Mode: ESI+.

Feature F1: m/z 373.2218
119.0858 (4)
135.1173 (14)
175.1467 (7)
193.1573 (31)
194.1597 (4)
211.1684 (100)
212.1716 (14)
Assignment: [M+H]+ of C19H32O7; a weak lead is CC1=C(CCC(C)OC2OC(CO)C(O)C(O)C2O)C(C)(C)CC(=O)C1 or something close to it. tR 3.3 min.
Assigned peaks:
- 119.0858 C9H11+
- 135.1173 C10H15+
- 175.1467 C13H19+
- 193.1573 C13H21O+
- 211.1684 C13H23O2+
Candidates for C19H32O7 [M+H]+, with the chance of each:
- CC1=C(CCC(C)OC2OC(CO)C(O)C(O)C2O)C(C)(C)CC(=O)C1 55%
- other 45%

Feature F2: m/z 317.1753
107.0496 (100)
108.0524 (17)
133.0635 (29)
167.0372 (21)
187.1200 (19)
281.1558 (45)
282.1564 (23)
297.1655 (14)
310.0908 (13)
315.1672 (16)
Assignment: Likely formula C19H24O4 ([M+H]+, ion C19H25O4+). tR 3.3 min.

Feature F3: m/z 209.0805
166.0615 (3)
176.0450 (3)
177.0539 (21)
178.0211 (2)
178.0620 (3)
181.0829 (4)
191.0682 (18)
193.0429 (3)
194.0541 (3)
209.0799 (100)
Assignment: Composition C11H13O4+; not identified further. A better scan would help confirm this. tR 3.2 min.

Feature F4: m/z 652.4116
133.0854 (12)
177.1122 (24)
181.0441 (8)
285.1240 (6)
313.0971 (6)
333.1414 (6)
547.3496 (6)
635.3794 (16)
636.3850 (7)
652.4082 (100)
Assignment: Best ion formula, uncertain: C28H62NO15+. Likely class: Organooxygen compounds. tR 3.2 min.
Assigned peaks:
- 133.0854 C6H13O3+
- 177.1122 C8H17O4+
- 635.3794 C28H59O15+ (NH3 lost)
- 652.4082 C28H62NO15+ (precursor)

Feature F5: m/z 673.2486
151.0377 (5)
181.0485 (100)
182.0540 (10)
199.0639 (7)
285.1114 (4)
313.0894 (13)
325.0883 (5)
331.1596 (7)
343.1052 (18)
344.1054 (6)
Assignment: Likely formula C34H40O14 ([M+H]+, ion C34H41O14+). tR 3.7 min.
Assigned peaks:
- 151.0377 C8H7O3+
- 181.0485 C9H9O4+
- 285.1114 C17H17O4+
- 313.0894 C14H17O8+
- 331.1596 C12H27O10+

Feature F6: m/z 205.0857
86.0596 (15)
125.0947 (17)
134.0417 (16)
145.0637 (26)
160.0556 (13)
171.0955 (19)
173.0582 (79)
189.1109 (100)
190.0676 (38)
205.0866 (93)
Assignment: Composition C12H13O3+; not identified further. A better scan would help confirm this. tR 3.3 min.

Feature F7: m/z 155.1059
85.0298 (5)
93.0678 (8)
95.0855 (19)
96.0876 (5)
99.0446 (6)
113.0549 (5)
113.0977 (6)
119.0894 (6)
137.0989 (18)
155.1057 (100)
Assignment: Likely formula C9H14O2 ([M+H]+, ion C9H15O2+). tR 3.7 min.

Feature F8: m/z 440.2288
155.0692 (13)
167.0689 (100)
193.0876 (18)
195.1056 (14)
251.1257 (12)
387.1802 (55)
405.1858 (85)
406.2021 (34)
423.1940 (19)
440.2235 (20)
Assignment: Best ion formula, uncertain: C22H34NO8+. tR 3.3 min.
Assigned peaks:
- 155.0692 C8H11O3+
- 167.0689 C9H11O3+
- 193.0876 C14H11N+•
- 251.1257 C14H19O4+
- 387.1802 C22H27O6+ (2 H2O + NH3 lost)
- 440.2235 C22H34NO8+ (precursor)
Candidates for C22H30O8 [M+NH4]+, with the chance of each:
- 5,5'-Dimethoxysecoisolariciresinol, COc1cc(CC(CO)C(CO)Cc2cc(OC)c(O)c(OC)c2)cc(OC)c1O 20%
- other 80%

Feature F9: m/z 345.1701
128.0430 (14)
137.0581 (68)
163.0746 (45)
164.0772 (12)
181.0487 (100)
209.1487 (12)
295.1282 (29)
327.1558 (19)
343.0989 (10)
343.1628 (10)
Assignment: Likely formula C20H24O5 ([M+H]+, ion C20H25O5+). tR 3.1 min.

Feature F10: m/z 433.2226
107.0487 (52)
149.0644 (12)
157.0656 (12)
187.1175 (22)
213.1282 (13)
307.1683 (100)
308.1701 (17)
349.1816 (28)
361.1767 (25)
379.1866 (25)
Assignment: Likely formula C24H32O7 ([M+H]+, ion C24H33O7+). A better scan would help confirm this. tR 3.7 min.
Assigned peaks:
- 107.0487 C7H7O+
- 157.0656 C11H9O+
- 213.1282 C15H17O+
- 307.1683 C21H23O2+
- 349.1816 C23H25O3+ (CH8O4 lost)
- 361.1767 C24H25O3+ (H8O4 lost)

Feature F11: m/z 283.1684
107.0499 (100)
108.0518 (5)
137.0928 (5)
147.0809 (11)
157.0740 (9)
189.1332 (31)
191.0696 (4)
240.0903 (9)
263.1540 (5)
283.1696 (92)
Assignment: Likely formula C19H22O2 ([M+H]+, ion C19H23O2+). A better scan would help confirm this. tR 3.7 min.
Assigned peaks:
- 107.0499 C7H7O+
- 147.0809 C10H11O+
- 283.1696 C19H23O2+ (precursor)

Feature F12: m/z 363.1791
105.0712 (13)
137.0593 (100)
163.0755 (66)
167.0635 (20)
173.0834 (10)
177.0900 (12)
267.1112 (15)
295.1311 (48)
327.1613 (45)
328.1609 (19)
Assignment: [M+H]+ of C20H26O6; a weak lead is Secoisolariciresinol, COc1cc(CC(CO)C(CO)Cc2ccc(O)c(OC)c2)ccc1O or something close to it. tR 3.1 min.
Assigned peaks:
- 137.0593 C8H9O2+
- 163.0755 C10H11O2+
- 177.0900 C11H13O2+
- 295.1311 C19H19O3+ (CH8O3 lost)
- 327.1613 C20H23O4+ (2 H2O lost)
Candidates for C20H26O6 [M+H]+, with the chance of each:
- Secoisolariciresinol, COc1cc(CC(CO)C(CO)Cc2ccc(O)c(OC)c2)ccc1O 25%
- Tetrahydrodehydrodiconiferyl alcohol, COc1cc(CC(CO)c2cc(CCCO)cc(OC)c2O)ccc1O 8%
- COc1cc(CC(CO)C(CO)Cc2ccc(O)c(CO)c2)ccc1O 5%
- other 62%

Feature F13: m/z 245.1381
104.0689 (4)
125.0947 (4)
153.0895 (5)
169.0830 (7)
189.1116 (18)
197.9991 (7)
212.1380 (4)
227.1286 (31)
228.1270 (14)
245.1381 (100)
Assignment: Composition C12H21O5+; not identified further. A better scan would help confirm this. tR 3.2 min.

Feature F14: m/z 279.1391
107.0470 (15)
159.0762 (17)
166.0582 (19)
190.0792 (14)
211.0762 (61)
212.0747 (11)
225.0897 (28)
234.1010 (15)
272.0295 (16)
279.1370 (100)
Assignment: Best ion formula, uncertain: C19H19O2+. A better scan would help confirm this. tR 3.6 min.

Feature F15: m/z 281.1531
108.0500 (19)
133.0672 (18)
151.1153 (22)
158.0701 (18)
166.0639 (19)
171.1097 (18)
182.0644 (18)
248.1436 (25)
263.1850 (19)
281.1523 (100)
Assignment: Best ion formula, uncertain: C19H21O2+. A better scan would help confirm this. Much of the strong signal is not assigned to this ion. tR 3.6 min.

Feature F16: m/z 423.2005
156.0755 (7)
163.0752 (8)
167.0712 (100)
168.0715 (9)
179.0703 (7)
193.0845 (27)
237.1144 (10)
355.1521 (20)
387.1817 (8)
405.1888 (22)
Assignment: [M+H]+ of C22H30O8; best candidate, uncertain: 5,5'-Dimethoxysecoisolariciresinol, COc1cc(CC(CO)C(CO)Cc2cc(OC)c(O)c(OC)c2)cc(OC)c1O. Likely class: Dibenzylbutane lignans. tR 3.2 min.
Assigned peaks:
- 163.0752 C10H11O2+
- 167.0712 C9H11O3+
- 179.0703 C10H11O3+
- 193.0845 C11H13O3+
- 355.1521 C21H23O5+ (CH8O3 lost)
- 387.1817 C22H27O6+ (2 H2O lost)
- 405.1888 C22H29O7+ (H2O lost)
Candidates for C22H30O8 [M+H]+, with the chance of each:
- 5,5'-Dimethoxysecoisolariciresinol, COc1cc(CC(CO)C(CO)Cc2cc(OC)c(O)c(OC)c2)cc(OC)c1O 53%
- other 47%

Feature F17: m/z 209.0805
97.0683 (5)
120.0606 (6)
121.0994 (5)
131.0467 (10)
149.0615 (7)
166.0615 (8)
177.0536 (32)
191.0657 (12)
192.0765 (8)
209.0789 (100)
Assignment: Likely formula C11H12O4 ([M+H]+, ion C11H13O4+). tR 3.2 min.

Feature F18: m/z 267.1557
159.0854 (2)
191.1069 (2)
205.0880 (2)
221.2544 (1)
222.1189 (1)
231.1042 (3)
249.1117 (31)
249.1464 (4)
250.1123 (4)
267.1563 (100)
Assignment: Best ion formula, uncertain: C13H24NaO4+. A better scan would help confirm this. tR 3.1 min.

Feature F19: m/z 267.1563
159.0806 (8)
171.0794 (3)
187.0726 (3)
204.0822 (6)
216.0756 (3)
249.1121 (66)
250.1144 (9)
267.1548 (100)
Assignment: Best ion formula, uncertain: C13H24NaO4+. A better scan would help confirm this. tR 3.1 min.

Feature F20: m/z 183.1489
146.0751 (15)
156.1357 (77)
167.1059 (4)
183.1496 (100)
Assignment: Best ion formula, uncertain: C10H19N2O+. tR 3.3 min.

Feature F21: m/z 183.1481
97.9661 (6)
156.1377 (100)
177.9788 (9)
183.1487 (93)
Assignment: Best ion formula, uncertain: C10H19N2O+. tR 3.4 min.
Assigned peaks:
- 156.1377 C9H18NO+ (HCN lost)
- 183.1487 C10H19N2O+ (precursor)

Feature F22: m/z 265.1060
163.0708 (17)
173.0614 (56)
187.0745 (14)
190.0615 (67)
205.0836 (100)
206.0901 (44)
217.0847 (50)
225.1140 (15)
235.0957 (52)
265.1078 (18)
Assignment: Composition C14H17O5+; not identified further. A better scan would help confirm this. tR 3.2 min.

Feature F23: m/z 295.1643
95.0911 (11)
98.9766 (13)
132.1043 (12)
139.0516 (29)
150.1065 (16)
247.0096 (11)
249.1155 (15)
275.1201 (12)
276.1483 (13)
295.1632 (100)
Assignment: Best ion formula, uncertain: C15H23N2O4+. A better scan would help confirm this. tR 3.0 min.

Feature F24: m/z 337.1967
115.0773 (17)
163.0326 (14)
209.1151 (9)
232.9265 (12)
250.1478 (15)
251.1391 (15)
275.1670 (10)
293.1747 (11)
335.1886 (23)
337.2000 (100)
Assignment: Best ion formula, uncertain: C15H25N6O3+. tR 3.5 min.

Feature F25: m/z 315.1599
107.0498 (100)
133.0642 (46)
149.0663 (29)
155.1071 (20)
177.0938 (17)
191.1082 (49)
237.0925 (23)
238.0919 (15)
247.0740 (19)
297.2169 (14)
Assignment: Likely formula C19H22O4 ([M+H]+, ion C19H23O4+). tR 3.4 min.

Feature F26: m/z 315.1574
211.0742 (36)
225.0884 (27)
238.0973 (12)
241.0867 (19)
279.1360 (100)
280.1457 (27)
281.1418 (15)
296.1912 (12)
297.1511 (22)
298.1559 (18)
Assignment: Best ion formula, uncertain: C19H23O4+. tR 3.6 min.
Assigned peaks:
- 211.0742 C14H11O2+
- 238.0973 C16H14O2+•
- 241.0867 C15H13O3+ (C4H10O lost)
- 279.1360 C19H19O2+ (2 H2O lost)
- 280.1457 C19H20O2+•
- 298.1559 C19H22O3+•

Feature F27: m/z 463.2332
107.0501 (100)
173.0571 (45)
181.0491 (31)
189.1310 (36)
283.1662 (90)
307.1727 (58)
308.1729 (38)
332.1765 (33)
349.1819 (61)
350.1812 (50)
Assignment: [M+H]+ of C25H34O8; a weak lead is OCC1OC(OC(CCCCc2ccc(O)cc2)CCc2ccc(O)cc2)C(O)C(O)C1O or something close to it. Much of the strong signal is not assigned to this ion. tR 3.8 min.

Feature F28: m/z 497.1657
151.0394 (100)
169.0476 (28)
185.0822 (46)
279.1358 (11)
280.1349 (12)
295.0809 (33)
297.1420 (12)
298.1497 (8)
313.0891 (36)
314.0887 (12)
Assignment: Composition C23H29O12+; not identified further. A better scan would help confirm this. tR 3.5 min.
Assigned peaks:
- 151.0394 C8H7O3+
- 279.1358 C19H19O2+
- 295.0809 C14H15O7+
- 313.0891 C14H17O8+

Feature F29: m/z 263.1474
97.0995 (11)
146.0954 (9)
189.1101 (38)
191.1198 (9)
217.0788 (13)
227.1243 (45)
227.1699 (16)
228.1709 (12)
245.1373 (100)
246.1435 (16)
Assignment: Best ion formula, uncertain: C12H23O6+. A better scan would help confirm this. tR 3.2 min.

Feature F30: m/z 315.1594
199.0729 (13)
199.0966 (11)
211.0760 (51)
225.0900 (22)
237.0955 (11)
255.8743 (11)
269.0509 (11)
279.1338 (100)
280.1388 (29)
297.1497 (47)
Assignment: Likely formula C19H22O4 ([M+H]+, ion C19H23O4+). tR 3.6 min.

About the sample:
Organism or sample type: Homo sapiens
MS platform: maXis
Preparation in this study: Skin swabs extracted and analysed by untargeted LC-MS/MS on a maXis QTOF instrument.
Material: skin swab
Clinical group: psoriasis
Dataset: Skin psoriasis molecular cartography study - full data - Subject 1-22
